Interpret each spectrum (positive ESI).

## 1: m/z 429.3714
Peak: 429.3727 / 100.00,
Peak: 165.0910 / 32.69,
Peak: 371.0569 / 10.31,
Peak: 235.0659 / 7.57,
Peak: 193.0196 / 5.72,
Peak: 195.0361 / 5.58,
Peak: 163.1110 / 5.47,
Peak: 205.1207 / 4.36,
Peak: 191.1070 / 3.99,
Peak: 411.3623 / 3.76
C29H49O2+; most likely C29H48O2 as [M+H]+. No structure assigned. Class: Prenol lipids. It comes off at 8.9 min.
Assigned peaks: 163.1110 C11H15O+; 165.0910 C10H13O2+; 191.1070 C12H15O2+; 411.3623 C29H47O+ (H2O lost); 429.3727 precursor
Candidates for C29H48O2 [M+H]+, with the chance of each: 25% Cc1c(C)c2c(c(C)c1O)CCC(C)(C=CCC(C)CCCC(C)CCCC(C)C)O2; 3% C=C(C)C(CCC(C)CCCC(C)C)CCC1(C)CCc2c(C)c(O)c(C)c(C)c2O1; 72% not listed

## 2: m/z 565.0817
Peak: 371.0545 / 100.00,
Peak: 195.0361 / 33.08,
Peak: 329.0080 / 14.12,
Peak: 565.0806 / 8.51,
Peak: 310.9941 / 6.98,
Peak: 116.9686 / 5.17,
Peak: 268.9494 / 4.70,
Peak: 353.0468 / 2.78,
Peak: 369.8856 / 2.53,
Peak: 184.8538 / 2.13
Ranked ion formulas (unconfirmed): C16H27N2O16P2+ (score 0.58, explains 89%). If right, neutral C16H26N2O16P2, [M+H]+. It comes off at 8.9 min.

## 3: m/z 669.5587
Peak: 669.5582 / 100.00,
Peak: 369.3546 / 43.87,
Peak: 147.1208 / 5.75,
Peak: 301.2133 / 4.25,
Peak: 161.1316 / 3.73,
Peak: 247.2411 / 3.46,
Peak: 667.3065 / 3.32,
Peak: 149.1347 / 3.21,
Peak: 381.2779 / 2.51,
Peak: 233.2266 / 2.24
Ion formula probably C47H73O2+. A better scan would help confirm this. It comes off at 9.0 min.

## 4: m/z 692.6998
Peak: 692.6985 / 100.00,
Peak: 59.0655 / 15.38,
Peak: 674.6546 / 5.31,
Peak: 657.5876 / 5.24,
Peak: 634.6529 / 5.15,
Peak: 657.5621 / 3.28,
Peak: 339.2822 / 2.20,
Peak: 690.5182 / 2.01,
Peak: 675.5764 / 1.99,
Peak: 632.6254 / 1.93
Reads as inorganic or metal-containing ion. A better scan would help confirm this. It comes off at 9.0 min.

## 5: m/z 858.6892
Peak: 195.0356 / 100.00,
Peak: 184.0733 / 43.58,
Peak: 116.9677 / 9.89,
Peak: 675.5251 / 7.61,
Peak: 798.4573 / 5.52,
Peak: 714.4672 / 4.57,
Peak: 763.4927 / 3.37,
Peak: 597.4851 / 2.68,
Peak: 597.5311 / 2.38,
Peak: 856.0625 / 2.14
C49H97NO8P+; most likely C49H96NO8P as [M+H]+. No structure assigned. A better scan would help confirm this. It comes off at 9.1 min.
Assigned peaks: 184.0733 C5H15NO4P+

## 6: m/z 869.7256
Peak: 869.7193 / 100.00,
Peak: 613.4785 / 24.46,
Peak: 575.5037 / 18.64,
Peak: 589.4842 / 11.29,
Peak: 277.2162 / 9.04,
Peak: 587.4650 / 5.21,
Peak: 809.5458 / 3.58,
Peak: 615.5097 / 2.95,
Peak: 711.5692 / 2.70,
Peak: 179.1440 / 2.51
Composition C55H97O7+; not identified further. Class: Glycerolipids. It comes off at 9.2 min.
Assigned peaks: 179.1440 C12H19O+; 277.2162 C18H29O2+; 575.5037 C37H67O4+; 589.4842 C37H65O5+; 869.7193 precursor

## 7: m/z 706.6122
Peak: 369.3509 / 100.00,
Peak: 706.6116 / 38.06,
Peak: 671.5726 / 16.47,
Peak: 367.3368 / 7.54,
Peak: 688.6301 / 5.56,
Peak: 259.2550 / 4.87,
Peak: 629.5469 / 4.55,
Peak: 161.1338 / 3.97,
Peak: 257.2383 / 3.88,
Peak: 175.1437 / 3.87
Lipid CE 20:4;O (C47H76O3, [M+NH4]+); chains and positions are not fixed. A better scan would help confirm this. It comes off at 9.2 min.
Assigned peaks: 367.3368 C27H43+; 369.3509 C27H45+; 706.6116 precursor

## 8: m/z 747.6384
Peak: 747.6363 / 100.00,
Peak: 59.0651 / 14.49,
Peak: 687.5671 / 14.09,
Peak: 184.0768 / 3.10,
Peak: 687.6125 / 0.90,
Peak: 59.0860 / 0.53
Ion formula probably C42H88N2O6P+. A better scan would help confirm this. It comes off at 9.2 min.
Assigned peaks: 184.0768 C12H10NO+; 687.5671 C40H80O6P+ (C2H8N2 lost); 747.6363 precursor

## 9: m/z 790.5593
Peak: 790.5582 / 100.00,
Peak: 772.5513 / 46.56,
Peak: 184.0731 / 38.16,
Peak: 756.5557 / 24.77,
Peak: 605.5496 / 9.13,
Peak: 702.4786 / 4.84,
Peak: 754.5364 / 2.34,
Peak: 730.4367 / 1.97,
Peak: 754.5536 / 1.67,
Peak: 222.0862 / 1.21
Ion formula probably C42H81NO10P+. It comes off at 9.2 min.
Assigned peaks: 184.0731 C5H15NO4P+; 605.5496 C39H73O4+; 754.5364 C42H77NO8P+ (2 H2O lost); 772.5513 C42H79NO9P+ (H2O lost); 790.5582 precursor

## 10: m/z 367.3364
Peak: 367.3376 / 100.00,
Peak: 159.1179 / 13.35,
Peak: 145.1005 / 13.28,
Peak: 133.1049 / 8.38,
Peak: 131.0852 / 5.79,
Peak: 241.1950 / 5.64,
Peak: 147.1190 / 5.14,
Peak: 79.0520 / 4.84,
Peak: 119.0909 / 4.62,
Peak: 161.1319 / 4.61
Composition C27H43+; not identified further. It comes off at 9.3 min.

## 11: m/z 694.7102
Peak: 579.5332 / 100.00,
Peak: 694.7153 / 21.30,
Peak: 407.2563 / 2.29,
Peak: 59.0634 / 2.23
Reads as inorganic or metal-containing ion. It comes off at 9.3 min.

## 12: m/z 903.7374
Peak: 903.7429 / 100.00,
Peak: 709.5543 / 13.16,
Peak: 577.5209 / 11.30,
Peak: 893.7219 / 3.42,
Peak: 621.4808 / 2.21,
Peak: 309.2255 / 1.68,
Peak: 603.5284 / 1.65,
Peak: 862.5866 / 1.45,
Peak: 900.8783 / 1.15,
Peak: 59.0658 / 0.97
Ion formula probably C57H100NaO6+. Another ion of the same compound would help confirm this. It comes off at 9.3 min.

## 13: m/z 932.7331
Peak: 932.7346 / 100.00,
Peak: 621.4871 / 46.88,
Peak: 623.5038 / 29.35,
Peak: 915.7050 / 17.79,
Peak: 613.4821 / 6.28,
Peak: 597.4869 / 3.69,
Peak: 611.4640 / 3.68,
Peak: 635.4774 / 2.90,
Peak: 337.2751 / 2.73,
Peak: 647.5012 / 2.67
Ion formula probably C59H98NO7+. It comes off at 9.3 min.
Assigned peaks: 337.2751 C21H37O3+; 597.4869 C39H65O4+; 613.4821 C39H65O5+; 621.4871 C41H65O4+; 623.5038 C41H67O4+; 915.7050 C59H95O7+ (NH3 lost); 932.7346 precursor

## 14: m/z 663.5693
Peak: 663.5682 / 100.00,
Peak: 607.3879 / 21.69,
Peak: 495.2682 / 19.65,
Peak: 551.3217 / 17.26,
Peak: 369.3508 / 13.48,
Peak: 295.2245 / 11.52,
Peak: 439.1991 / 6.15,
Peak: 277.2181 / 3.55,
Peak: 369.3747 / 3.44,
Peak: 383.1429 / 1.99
Ion formula probably C45H75O3+. Another ion of the same compound would help confirm this. It comes off at 9.4 min.

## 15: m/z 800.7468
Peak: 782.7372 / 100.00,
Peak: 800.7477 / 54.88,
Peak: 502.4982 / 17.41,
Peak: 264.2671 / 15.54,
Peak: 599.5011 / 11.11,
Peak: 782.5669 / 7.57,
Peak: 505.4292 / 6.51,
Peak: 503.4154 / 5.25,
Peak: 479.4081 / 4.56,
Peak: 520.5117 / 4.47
C52H98NO4+; most likely C52H97NO4 as [M+H]+. No structure assigned. It comes off at 9.4 min.
Assigned peaks: 479.4081 C30H55O4+; 502.4982 C34H64NO+; 520.5117 C34H66NO2+; 782.7372 C52H96NO3+ (H2O lost); 800.7477 precursor
Candidates for C52H97NO4 [M+H]+, with the chance of each: 18% CCCCCC=CCC=CCCCCCCCC(=O)OCC(NC(=O)CCCCCCCCCCCCCCC)C(O)C=CCCCCCCCCCCCCC (in silico); 82% not listed

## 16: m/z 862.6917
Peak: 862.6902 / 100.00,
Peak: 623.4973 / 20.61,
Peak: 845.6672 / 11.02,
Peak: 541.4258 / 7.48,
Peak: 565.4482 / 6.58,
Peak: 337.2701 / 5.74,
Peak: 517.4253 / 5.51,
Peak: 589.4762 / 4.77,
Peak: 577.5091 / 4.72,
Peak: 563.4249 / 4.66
Ion formula probably C55H92NO6+. It comes off at 9.4 min.

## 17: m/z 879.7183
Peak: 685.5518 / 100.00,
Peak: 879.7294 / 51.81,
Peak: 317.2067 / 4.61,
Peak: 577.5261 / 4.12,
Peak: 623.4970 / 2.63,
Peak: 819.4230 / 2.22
Ion formula probably C55H95N2O6+. Another ion of the same compound would help confirm this. It comes off at 9.4 min.
Assigned peaks: 317.2067 C15H29N2O5+; 685.5518 C42H73N2O5+; 879.7294 precursor

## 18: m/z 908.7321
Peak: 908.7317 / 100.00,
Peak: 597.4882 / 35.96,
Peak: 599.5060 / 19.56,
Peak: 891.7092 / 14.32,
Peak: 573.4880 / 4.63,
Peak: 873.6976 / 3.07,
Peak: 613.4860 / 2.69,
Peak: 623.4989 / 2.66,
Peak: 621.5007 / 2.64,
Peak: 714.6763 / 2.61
C57H98NO7+; most likely C57H94O7 as [M+NH4]+. No structure assigned. Class: Glycerolipids. It comes off at 9.4 min.
Assigned peaks: 573.4880 C37H65O4+; 597.4882 C39H65O4+; 599.5060 C39H67O4+; 613.4860 C39H65O5+; 714.6763 C47H88NO3+; 873.6976 C57H93O6+ (H2O + NH3 lost); 891.7092 C57H95O7+ (NH3 lost); 908.7317 precursor

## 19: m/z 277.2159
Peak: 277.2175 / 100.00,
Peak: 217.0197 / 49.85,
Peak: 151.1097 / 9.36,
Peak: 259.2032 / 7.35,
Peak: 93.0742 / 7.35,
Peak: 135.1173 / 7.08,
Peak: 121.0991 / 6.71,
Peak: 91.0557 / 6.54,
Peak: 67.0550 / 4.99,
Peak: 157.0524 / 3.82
Ion formula probably C18H29O2+. It comes off at 9.4 min.

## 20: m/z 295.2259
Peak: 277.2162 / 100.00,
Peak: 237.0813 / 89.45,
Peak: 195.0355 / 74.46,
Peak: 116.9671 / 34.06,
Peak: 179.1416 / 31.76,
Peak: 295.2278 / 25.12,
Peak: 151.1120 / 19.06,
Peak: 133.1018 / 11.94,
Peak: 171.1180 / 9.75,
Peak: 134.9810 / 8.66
Ion formula probably C18H31O3+. Another ion of the same compound would help confirm this. It comes off at 9.4 min.

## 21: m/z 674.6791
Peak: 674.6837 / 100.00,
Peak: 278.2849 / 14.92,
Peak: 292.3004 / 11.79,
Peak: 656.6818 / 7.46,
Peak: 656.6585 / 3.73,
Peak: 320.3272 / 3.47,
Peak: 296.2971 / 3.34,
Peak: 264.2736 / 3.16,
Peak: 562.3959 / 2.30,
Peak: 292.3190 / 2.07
Probably Cer 45:1;O2, C45H89NO3, as [M+H-H2O]+. A better scan would help confirm this. It comes off at 9.4 min.
Assigned peaks: 278.2849 C19H36N+; 292.3004 C20H38N+; 674.6837 precursor

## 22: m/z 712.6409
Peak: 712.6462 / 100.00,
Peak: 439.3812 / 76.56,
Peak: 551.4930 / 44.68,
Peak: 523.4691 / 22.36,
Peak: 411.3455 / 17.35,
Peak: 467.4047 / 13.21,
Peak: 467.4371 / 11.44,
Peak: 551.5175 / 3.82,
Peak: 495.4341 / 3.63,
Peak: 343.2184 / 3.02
Composition C43H86NO6+; not identified further. A better scan would help confirm this. It comes off at 9.5 min.

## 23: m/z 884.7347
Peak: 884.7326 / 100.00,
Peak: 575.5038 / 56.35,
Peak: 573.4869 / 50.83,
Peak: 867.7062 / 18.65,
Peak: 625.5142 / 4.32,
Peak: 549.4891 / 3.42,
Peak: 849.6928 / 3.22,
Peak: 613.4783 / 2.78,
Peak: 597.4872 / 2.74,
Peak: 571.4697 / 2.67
Ion formula probably C55H98NO7+. It comes off at 9.5 min.
Assigned peaks: 549.4891 C35H65O4+; 573.4869 C37H65O4+; 575.5038 C37H67O4+; 597.4872 C39H65O4+; 867.7062 C55H95O7+ (NH3 lost); 884.7326 precursor

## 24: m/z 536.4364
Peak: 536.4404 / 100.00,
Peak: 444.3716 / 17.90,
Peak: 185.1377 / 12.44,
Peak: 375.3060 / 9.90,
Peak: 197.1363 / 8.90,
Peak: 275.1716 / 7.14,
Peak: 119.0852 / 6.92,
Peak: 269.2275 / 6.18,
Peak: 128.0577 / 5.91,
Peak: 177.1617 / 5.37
Small ions: 119.0852 C9H11+. It comes off at 9.6 min.

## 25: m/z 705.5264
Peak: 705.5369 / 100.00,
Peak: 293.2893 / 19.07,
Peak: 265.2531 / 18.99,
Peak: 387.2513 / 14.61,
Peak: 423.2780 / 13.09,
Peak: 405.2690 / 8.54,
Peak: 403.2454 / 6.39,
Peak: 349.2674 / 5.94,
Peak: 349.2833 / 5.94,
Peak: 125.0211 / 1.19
Ion formula probably C42H73O8+. A better scan would help confirm this. It comes off at 9.6 min.

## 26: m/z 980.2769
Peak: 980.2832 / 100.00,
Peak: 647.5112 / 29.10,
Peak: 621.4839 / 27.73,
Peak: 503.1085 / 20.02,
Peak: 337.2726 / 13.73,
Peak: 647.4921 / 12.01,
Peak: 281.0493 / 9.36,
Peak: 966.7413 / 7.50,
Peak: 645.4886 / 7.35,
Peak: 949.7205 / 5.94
Reads as siloxane background ion. A better scan would help confirm this. It comes off at 9.7 min.

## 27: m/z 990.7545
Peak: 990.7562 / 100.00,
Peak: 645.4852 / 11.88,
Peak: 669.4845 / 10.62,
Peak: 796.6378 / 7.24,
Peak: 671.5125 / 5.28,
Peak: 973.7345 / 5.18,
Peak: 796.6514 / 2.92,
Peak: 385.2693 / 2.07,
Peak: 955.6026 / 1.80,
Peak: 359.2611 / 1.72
Ion formula probably C65H100NO6+. A better scan would help confirm this. It comes off at 9.7 min.

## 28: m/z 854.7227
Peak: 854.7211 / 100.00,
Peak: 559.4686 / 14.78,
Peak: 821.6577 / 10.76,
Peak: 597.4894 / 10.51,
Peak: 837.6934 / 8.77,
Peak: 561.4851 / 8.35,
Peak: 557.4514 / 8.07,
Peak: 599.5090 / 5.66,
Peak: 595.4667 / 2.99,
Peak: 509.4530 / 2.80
Ion formula probably C54H96NO6+. A better scan would help confirm this. It comes off at 9.7 min.

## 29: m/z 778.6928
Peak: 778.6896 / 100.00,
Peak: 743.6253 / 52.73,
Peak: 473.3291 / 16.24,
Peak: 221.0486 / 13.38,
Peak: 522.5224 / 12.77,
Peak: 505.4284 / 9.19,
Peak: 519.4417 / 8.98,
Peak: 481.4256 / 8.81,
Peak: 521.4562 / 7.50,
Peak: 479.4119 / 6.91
Composition C48H92NO6+; not identified further. It comes off at 9.7 min.

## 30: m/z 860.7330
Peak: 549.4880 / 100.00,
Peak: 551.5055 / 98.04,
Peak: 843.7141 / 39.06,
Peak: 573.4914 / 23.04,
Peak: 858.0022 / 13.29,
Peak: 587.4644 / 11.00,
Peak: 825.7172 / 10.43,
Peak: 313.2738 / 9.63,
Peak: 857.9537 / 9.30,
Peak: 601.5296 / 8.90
Ion formula probably C53H98NO7+. It comes off at 9.7 min.
Assigned peaks: 313.2738 C19H37O3+; 549.4880 C35H65O4+; 551.5055 C35H67O4+; 573.4914 C37H65O4+

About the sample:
Organism: Homo sapiens
Method: QTOF positive mode
Material: plasma
Data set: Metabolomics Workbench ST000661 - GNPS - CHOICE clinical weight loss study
